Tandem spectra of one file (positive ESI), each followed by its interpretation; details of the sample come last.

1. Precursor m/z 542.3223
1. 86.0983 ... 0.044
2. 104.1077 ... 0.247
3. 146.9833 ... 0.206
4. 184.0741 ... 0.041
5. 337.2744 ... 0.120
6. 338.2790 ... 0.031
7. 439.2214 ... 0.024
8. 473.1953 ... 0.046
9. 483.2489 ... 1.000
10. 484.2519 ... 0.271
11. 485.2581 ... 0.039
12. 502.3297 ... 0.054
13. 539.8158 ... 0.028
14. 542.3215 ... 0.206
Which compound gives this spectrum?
Probably LPC 18:2, C26H50NO7P, as [M+Na]+. Another ion of the same compound would help confirm this. tR 409 s.
Assigned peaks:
104.1077: C5H14NO+
146.9833: C2H5NaO4P+
483.2489: C23H41NaO7P+ loss of C3H9N
542.3215: C26H50NNaO7P+ precursor

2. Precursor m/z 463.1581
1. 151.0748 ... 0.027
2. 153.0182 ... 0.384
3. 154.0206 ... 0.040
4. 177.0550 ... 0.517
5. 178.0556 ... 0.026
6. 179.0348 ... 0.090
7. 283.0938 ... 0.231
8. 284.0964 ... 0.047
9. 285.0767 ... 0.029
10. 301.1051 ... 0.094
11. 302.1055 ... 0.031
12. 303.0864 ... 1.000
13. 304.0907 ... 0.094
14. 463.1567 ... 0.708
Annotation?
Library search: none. No confident formula. Losses from the precursor: C6H12O6 to 283.0938. tR 243 s.

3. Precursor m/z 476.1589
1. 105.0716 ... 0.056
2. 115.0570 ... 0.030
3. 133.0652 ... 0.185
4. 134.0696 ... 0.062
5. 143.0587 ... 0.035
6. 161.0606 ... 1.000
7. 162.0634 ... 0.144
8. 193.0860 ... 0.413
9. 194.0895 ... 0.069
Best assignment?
Ion formula probably C20H30NO10S+. tR 99 s.
Assigned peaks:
133.0652: C9H9O+
161.0606: C10H9O2+
193.0860: C11H13O3+

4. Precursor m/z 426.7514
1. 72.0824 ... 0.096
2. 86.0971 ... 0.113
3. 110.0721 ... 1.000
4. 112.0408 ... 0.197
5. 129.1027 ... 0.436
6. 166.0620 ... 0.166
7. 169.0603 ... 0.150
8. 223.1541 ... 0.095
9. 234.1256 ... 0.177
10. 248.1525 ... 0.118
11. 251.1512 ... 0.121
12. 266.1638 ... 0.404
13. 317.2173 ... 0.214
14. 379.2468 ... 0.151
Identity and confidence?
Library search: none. No confident formula. By mass alone: 129.1027 C6H13N2O+, 86.0971 C5H12N+. tR 208 s.

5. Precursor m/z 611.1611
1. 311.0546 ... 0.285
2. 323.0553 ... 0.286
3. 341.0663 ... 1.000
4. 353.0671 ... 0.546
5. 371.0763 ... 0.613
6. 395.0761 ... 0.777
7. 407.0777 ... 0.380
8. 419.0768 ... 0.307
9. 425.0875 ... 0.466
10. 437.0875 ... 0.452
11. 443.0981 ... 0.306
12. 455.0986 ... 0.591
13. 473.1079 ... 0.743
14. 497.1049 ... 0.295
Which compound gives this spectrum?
Composition C27H31O16+; not identified further. tR 191 s.

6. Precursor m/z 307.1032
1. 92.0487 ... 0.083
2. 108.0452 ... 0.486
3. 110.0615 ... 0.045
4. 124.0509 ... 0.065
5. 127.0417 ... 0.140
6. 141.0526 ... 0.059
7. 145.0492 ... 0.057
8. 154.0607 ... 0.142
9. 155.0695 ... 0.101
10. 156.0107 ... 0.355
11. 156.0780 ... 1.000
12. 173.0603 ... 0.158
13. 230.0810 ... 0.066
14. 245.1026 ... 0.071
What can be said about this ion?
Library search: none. No confident formula. By mass alone: 124.0509 C5H6N3O+, 108.0452 C6H6NO+. tR 262 s.

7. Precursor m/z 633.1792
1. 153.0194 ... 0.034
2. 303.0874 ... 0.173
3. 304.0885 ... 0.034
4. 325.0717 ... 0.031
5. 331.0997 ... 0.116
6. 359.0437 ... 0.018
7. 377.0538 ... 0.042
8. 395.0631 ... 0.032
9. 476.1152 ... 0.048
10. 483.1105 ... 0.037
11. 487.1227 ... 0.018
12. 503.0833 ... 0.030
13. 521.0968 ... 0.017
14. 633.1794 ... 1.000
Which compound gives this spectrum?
[M+Na]+ of C28H34O15; probably Neohesperidin, COc1ccc(C2CC(=O)c3c(O)cc(OC4OC(CO)C(O)C(O)C4OC4OC(C)C(O)C(O)C4O)cc3O2)cc1O or a near isomer. tR 244 s.
Chance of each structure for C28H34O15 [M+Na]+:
0.10 Neohesperidin, COc1ccc(C2CC(=O)c3c(O)cc(OC4OC(CO)C(O)C(O)C4OC4OC(C)C(O)C(O)C4O)cc3O2)cc1O
0.06 Hesperidin, COc1ccc(C2CC(=O)c3c(O)cc(OC4OC(COC5OC(C)C(O)C(O)C5O)C(O)C(O)C4O)cc3O2)cc1O
0.06 COc1cc(C2CC(=O)c3c(O)cc(OC4OC(CO)C(O)C(O)C4OC4OC(C)C(O)C(O)C4O)cc3O2)ccc1O
0.06 COc1ccc(C=CC(=O)c2c(O)cc(OC3OC(CO)C(O)C(O)C3OC3OC(C)C(O)C(O)C3O)cc2O)cc1O
0.04 Clematin, COc1cc(C2CC(=O)c3c(O)cc(OC4OC(COC5OC(C)C(O)C(O)C5O)C(O)C(O)C4O)cc3O2)ccc1O
0.68 something else
Assigned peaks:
153.0194: C7H5O4+
303.0874: C16H15O6+
325.0717: C18H13O6+
331.0997: C12H20NaO9+
359.0437: C8H16NaO14+
395.0631: C17H15O11+
476.1152: C17H25NaO14+•
483.1105: C19H24NaO13+
487.1227: C22H24NaO11+
503.0833: C21H20NaO13+
521.0968: C23H21O14+
633.1794: C28H34NaO15+ precursor

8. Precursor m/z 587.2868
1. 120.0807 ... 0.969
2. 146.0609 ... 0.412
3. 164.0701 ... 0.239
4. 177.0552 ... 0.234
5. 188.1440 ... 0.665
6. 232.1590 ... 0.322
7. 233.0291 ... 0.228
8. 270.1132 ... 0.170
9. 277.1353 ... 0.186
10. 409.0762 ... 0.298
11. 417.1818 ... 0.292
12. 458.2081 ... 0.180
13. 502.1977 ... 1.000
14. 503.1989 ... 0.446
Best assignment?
Likely formula C33H38N4O6 ([M+H]+, ion C33H39N4O6+). Class: Carboxylic acids and derivatives. tR 252 s.
Assigned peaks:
120.0807: C8H10N+
146.0609: C9H8NO+
164.0701: C7H8N4O+•
177.0552: C10H9O3+
188.1440: C13H18N+
232.1590: C14H20N2O+•
270.1132: C16H16NO3+
277.1353: C18H17N2O+
417.1818: C25H25N2O4+
458.2081: C27H28N3O4+
502.1977: C28H28N3O6+ loss of C5H11N

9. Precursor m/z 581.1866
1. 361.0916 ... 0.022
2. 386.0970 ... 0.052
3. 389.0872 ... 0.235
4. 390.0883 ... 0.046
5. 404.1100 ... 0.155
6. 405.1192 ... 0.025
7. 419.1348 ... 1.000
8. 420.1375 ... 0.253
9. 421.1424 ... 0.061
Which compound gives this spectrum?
[M+H]+ of C27H32O14; a weak lead is COc1ccc(-c2oc3c(OC)c(OC)c(OC)c(OC)c3c(=O)c2OC2OC(CO)C(O)C(O)C2O)cc1OC or something close to it. Class: Flavonoids. tR 291 s.
Chance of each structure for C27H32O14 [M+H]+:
0.12 COc1ccc(-c2oc3c(OC)c(OC)c(OC)c(OC)c3c(=O)c2OC2OC(CO)C(O)C(O)C2O)cc1OC
0.88 something else
Assigned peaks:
389.0872: C19H17O9+
404.1100: C20H20O9+•
419.1348: C21H23O9+

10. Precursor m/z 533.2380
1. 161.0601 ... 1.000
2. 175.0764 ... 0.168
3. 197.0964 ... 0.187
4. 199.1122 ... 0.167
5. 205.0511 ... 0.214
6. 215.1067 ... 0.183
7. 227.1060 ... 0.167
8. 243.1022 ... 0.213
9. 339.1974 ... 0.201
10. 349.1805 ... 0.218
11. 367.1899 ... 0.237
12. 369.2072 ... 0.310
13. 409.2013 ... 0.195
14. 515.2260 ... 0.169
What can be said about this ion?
[M+H]+ of C28H36O10; a weak lead is Nomilinic acid, CC(=O)OC(CC(=O)O)C1(C)C(C(C)(C)O)CC(=O)C2(C)C1CCC1(C)C(c3ccoc3)OC(=O)C3OC312 or something close to it. tR 255 s.
Chance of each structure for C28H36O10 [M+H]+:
0.39 Nomilinic acid, CC(=O)OC(CC(=O)O)C1(C)C(C(C)(C)O)CC(=O)C2(C)C1CCC1(C)C(c3ccoc3)OC(=O)C3OC312
0.06 CC(=O)OC(C)(C)C1C(=O)CC2(C)C(CCC3(C)C(c4ccoc4)OC(=O)C4OC432)C1(C)C(O)CC(=O)O
0.05 CC(=O)OC1CC2C(C)(C)OC(=O)CC(O)C2(C)C2C(O)CC3(C)C(c4ccoc4)OC(=O)C4OC43C12C
0.50 something else
Assigned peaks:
161.0601: C10H9O2+
175.0764: C11H11O2+
197.0964: C14H13O+
199.1122: C14H15O+
205.0511: C11H9O4+
215.1067: C14H15O2+
243.1022: C15H15O3+
339.1974: C22H27O3+
349.1805: C23H25O3+
367.1899: C23H27O4+
369.2072: C23H29O4+
409.2013: C25H29O5+

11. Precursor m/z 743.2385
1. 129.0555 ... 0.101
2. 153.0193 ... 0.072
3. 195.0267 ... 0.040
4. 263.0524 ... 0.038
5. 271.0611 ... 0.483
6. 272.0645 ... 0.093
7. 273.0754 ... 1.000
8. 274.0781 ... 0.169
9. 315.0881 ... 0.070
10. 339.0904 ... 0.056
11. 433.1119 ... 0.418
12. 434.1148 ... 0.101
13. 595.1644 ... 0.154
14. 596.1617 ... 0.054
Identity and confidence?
Likely formula C33H42O19 ([M+H]+, ion C33H43O19+). Class: Flavonoids. tR 207 s.
Chance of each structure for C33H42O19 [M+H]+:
0.08 CC1OC(OCC2OC(Oc3cc(O)c4c(c3)OC(c3ccc(OC5OC(CO)C(O)C(O)C5O)cc3)CC4=O)C(O)C(O)C2O)C(O)C(O)C1O
0.08 CC1OC(OC2C(Oc3cc(O)c4c(c3)OC(c3ccc(O)cc3)CC4=O)OC(COC3OC(CO)C(O)C(O)C3O)C(O)C2O)C(O)C(O)C1O (in silico)
0.06 CC1OC(OC2C(Oc3cc(O)c4c(c3)OC(c3ccc(O)cc3)CC4=O)OC(CO)C(O)C2O)C(O)C(O)C1OC1OC(CO)C(O)C(O)C1O
0.04 CC1OC(OC2C(Oc3cc(O)c4c(c3)OC(c3ccc(OC5OC(CO)C(O)C(O)C5O)cc3)CC4=O)OC(CO)C(O)C2O)C(O)C(O)C1O
0.74 something else
Assigned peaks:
129.0555: C6H9O3+
153.0193: C7H5O4+
271.0611: C15H11O5+
273.0754: C15H13O5+
315.0881: C17H15O6+

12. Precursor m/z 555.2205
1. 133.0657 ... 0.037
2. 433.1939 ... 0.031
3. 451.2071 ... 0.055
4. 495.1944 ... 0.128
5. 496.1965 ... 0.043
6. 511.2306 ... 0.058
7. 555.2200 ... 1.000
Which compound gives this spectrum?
Composition C28H36NaO10+; not identified further. Another ion of the same compound would help confirm this. tR 335 s.

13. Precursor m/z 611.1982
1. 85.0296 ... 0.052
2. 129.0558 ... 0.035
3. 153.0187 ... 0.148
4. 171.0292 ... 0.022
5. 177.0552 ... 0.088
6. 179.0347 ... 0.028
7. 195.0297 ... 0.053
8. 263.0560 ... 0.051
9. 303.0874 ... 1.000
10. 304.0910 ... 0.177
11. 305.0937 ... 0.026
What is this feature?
[M+H]+ of C28H34O15; a weak lead is Hesperidin, COc1ccc(C2CC(=O)c3c(O)cc(OC4OC(COC5OC(C)C(O)C(O)C5O)C(O)C(O)C4O)cc3O2)cc1O or something close to it. tR 218 s.
Chance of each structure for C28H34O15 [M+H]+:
0.52 Hesperidin, COc1ccc(C2CC(=O)c3c(O)cc(OC4OC(COC5OC(C)C(O)C(O)C5O)C(O)C(O)C4O)cc3O2)cc1O
0.15 Neohesperidin, COc1ccc(C2CC(=O)c3c(O)cc(OC4OC(CO)C(O)C(O)C4OC4OC(C)C(O)C(O)C4O)cc3O2)cc1O
0.33 something else
Assigned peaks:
85.0296: C4H5O2+
153.0187: C7H5O4+
177.0552: C10H9O3+
195.0297: C9H7O5+
263.0560: C13H11O6+
303.0874: C16H15O6+

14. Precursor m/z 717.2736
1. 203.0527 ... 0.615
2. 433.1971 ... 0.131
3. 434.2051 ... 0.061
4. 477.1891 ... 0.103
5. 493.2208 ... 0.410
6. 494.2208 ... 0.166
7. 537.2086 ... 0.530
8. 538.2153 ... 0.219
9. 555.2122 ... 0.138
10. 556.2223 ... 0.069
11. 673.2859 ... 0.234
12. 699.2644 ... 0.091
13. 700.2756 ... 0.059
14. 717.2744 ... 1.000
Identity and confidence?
Likely formula C34H46O15 ([M+Na]+, ion C34H46NaO15+). tR 255 s.
Chance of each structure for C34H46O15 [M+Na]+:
0.27 Nomilin glucoside, CC(=O)OC1CC(=O)OC(C)(C)C2CC(=O)C3(C)C(CCC(C)(C(OC4OC(CO)C(O)C(O)C4O)c4ccoc4)C34OC4C(=O)O)C12C
0.73 something else
Assigned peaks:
203.0527: C6H12NaO6+
477.1891: C26H30NaO7+
493.2208: C27H34NaO7+
555.2122: C26H35O13+
673.2859: C33H46NaO13+ loss of CO2
699.2644: C34H44NaO14+ loss of H2O
717.2744: C34H46NaO15+ precursor

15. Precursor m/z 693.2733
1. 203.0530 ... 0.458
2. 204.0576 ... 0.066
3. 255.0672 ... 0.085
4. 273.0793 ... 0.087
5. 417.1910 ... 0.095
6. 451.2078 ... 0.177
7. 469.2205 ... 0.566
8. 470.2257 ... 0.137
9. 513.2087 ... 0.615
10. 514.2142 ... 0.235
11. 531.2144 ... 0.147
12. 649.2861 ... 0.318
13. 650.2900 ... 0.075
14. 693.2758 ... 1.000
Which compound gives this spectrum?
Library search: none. No confident formula. Losses from the precursor: CO2 to 649.2861, C6H12O6 to 513.2087. tR 234 s.

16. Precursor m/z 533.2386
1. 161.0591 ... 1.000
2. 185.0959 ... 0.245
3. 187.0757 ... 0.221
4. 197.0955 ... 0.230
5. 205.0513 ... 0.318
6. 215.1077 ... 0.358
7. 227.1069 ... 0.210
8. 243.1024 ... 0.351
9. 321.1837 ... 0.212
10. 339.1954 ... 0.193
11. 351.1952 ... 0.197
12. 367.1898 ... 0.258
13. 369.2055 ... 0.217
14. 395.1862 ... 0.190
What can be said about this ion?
Composition C28H37O10+; not identified further. tR 334 s.

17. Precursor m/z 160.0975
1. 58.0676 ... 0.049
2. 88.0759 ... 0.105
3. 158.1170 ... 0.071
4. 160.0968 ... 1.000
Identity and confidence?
Likely formula C7H13NO3 ([M+H]+, ion C7H14NO3+). tR 20 s.

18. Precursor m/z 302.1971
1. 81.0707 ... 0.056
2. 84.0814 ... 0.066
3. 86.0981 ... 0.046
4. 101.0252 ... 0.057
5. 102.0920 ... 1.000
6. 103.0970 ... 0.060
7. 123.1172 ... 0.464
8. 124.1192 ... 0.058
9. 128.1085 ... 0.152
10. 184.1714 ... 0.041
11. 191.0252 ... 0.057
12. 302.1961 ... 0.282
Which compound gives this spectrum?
[M+H]+ of C15H27NO5; best candidate, uncertain: CC1(C)CC(OC(=O)CCC(=O)O)CC(C)(C)N1CCO. tR 49 s.
Chance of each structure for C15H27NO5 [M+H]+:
0.65 CC1(C)CC(OC(=O)CCC(=O)O)CC(C)(C)N1CCO
0.05 CC1(C)CC(O)CC(C)(C)N1CCOC(=O)CCC(=O)O
0.04 CCON1C(C)(C)CC(OC(=O)CCC(=O)O)CC1(C)C
0.03 CC(O)N1C(C)(C)CC(OC(=O)CCC(=O)O)CC1(C)C
0.23 something else
Assigned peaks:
81.0707: C6H9+
84.0814: C5H10N+
102.0920: C5H12NO+
123.1172: C9H15+
128.1085: C7H14NO+
302.1961: C15H28NO5+ precursor

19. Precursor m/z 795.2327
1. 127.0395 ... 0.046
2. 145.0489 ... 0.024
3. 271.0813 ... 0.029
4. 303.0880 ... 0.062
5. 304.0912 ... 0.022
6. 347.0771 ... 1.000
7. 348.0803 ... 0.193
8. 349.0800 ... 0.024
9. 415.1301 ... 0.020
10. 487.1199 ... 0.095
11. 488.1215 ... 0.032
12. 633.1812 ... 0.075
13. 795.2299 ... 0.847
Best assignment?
Ion formula probably C34H44NaO20+. tR 219 s.
Assigned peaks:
127.0395: C6H7O3+
303.0880: C16H15O6+
347.0771: C17H15O8+
633.1812: C28H34NaO15+
795.2299: C34H44NaO20+ precursor

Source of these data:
Source given for the study: food fermentation metagenome
MS platform: maXis
Preparation in this study: Standard ethanol extraction; C18 reversed-phase UHPLC; Bruker maXis Impact QTOF, positive mode data-dependent MS/MS.
Sample: material: sanpellegrino aranciata rossa; method: C18 UHPLC, positive mode, maXis Impact; beverage type: fleshy fruit; extract: ethanol
Study: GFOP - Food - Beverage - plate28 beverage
Tags: food, beverage, GFOP
